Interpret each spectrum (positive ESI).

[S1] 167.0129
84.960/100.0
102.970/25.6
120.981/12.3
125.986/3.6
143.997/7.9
Likely inorganic or metal-containing ion. (p = 0.80). It comes off at 4.1 min.

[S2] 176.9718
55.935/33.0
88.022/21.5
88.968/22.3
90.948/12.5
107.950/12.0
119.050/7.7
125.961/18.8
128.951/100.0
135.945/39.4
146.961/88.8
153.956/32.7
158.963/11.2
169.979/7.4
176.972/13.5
Likely inorganic or metal-containing ion. (p = 0.80). It comes off at 4.1 min.

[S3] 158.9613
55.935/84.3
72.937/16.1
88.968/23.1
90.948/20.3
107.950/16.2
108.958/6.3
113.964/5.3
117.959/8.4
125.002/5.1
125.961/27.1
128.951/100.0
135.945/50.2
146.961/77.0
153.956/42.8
Likely inorganic or metal-containing ion. (p = 0.80). It comes off at 4.1 min.

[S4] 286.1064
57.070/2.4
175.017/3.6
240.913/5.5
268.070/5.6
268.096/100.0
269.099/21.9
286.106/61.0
Likely Coumarin 343, O=C(O)c1cc2cc3c4c(c2oc1=O)CCCN4CCC3 (C16H15NO4, [M+H]+). Likely class: Coumarins and derivatives. (p = 0.75). It comes off at 4.1 min.
Possible structures for C16H15NO4 [M+H]+ (probability): Coumarin 343, O=C(O)c1cc2cc3c4c(c2oc1=O)CCCN4CCC3 (0.75); none of these (0.25)
Peak assignments: 268.096: C16H14NO3+ loss of H2O; 286.106: precursor

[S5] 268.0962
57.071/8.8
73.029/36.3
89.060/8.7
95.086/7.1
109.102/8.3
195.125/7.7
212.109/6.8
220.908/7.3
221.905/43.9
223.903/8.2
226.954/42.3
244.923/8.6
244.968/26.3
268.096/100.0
The ion is C16H14NO3+. This scan alone may not settle the call. It comes off at 4.1 min.

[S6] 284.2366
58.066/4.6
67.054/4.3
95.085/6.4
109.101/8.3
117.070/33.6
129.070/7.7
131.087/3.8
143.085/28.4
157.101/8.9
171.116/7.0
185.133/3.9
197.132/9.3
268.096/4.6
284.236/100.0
Ion C20H30N+, likely [M+H]+ of C20H29N; structure open. (p = 0.90). It comes off at 4.2 min.
Possible structures for C20H29N [M+H]+ (probability): CN(C)CCC=C1c2ccccc2CCC2CCCCC12 (0.28); none of these (0.72)
Peak assignments: 58.066: C3H8N+; 67.054: C5H7+; 95.085: C7H11+ loss of C13H19N; 109.101: C8H13+ loss of C12H17N; 117.070: C9H9+ loss of C11H21N; 129.070: C10H9+ loss of C10H21N; 143.085: C11H11+ loss of C9H19N; 157.101: C12H13+ loss of C8H17N; 171.116: C13H15+ loss of C7H15N; 185.133: C14H17+ loss of C6H13N; 197.132: C15H17+ loss of C5H13N; 284.236: precursor

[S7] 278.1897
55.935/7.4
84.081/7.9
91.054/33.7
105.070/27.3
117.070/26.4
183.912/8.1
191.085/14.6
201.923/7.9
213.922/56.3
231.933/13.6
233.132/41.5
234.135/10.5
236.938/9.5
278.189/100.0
The ion is C20H24N+. Likely class: Dibenzocycloheptenes. (p = 1.00). It comes off at 4.2 min.
Peak assignments: 84.081: C5H10N+ loss of C15H14; 91.054: C7H7+ loss of C13H17N; 105.070: C8H9+ loss of C12H15N; 117.070: C9H9+ loss of C11H15N; 191.085: C15H11+ loss of C5H13N; 233.132: C18H17+ loss of C2H7N; 278.189: precursor

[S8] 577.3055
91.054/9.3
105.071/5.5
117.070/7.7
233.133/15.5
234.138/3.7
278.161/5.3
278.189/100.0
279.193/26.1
Unassigned. It comes off at 4.2 min.

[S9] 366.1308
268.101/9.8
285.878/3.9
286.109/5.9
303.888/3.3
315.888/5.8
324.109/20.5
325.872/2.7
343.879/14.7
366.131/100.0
The ion is C19H21NNaO5+. Another ion of the same compound would help confirm this. It comes off at 4.2 min.

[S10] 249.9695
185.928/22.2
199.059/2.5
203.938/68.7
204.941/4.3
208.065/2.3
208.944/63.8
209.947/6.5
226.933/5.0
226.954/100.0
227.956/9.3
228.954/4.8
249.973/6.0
Likely inorganic or metal-containing ion. (p = 0.80). It comes off at 4.2 min.

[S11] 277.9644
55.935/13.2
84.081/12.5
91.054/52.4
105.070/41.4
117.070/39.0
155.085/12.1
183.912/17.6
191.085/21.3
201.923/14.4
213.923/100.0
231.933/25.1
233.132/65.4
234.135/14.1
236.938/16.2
Likely inorganic or metal-containing ion. This scan alone may not settle the call. (p = 0.78). It comes off at 4.2 min.

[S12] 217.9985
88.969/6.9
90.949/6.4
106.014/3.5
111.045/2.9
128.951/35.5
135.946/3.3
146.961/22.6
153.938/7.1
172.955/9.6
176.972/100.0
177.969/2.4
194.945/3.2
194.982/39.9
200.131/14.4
Likely inorganic or metal-containing ion. (p = 0.80). It comes off at 4.2 min.

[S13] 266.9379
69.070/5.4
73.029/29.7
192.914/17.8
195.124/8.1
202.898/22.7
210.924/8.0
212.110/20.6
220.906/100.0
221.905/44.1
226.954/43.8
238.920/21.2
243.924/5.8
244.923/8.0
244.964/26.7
Likely inorganic or metal-containing ion. (p = 0.80). It comes off at 4.2 min.

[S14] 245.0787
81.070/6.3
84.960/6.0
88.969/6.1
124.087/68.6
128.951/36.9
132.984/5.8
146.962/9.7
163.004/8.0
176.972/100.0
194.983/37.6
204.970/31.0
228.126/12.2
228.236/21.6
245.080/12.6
Best ion formula, uncertain: C12H14NaO4+. Another ion of the same compound would help confirm this. Some main peaks are unassigned, so the spectrum may be mixed. It comes off at 4.3 min.

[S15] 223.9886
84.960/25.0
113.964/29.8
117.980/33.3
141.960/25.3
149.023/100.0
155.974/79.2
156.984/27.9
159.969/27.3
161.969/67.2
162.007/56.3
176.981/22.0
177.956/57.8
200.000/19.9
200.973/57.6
Likely inorganic or metal-containing ion. (p = 0.80). It comes off at 4.3 min.

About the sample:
Mass spectrometer: Q Exactive
Preparation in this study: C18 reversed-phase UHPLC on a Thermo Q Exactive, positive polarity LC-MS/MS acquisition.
Run type: standard
Method: C18 RP-UHPLC, positive mode, Q Exactive
Study: ONR HumanStudy
Repository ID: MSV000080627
